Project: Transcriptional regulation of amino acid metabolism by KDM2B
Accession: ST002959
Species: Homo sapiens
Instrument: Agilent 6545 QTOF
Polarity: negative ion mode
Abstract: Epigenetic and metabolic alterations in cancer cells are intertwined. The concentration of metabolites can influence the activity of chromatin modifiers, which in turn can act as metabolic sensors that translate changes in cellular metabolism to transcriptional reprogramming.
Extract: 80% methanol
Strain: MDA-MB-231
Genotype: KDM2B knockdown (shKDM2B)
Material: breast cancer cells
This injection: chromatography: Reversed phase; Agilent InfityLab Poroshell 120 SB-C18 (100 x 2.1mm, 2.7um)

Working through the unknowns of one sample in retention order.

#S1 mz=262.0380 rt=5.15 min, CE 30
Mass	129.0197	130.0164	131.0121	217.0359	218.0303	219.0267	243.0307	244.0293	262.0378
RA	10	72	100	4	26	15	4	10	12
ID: Reads as metal adduct ion.

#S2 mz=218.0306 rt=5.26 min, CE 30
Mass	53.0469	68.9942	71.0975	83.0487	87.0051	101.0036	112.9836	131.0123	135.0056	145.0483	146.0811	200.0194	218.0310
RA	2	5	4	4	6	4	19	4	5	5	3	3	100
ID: Precursor loses H2O to 200.0194.

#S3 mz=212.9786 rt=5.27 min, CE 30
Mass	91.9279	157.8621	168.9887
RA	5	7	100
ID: [M-H]- of C4HF7O2, probably PFBA, O=C(O)C(F)(F)C(F)(F)C(F)(F)F.
Possible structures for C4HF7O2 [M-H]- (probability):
PFBA, O=C(O)C(F)(F)C(F)(F)C(F)(F)F (0.71)
other (0.29)

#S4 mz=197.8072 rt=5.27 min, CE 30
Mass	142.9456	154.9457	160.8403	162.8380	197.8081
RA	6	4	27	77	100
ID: Reads as inorganic or metal-containing ion.

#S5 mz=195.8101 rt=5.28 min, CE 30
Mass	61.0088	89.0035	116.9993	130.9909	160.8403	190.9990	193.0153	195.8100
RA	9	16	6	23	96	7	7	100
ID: Reads as inorganic or metal-containing ion. The spectrum may be mixed.

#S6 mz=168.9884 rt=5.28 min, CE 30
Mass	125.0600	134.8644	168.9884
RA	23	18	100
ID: Reads as inorganic or metal-containing ion. A better scan would help confirm this.

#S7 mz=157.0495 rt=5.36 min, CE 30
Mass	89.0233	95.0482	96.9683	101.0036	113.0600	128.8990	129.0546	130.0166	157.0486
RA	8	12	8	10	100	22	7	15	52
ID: Likely formula C7H10O4 ([M-H]-, ion C7H9O4-).

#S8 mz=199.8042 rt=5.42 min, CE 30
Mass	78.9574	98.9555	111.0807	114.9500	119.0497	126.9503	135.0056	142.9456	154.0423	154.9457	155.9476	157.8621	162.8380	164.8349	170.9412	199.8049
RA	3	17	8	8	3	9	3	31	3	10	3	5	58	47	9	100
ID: Reads as inorganic or metal-containing ion.
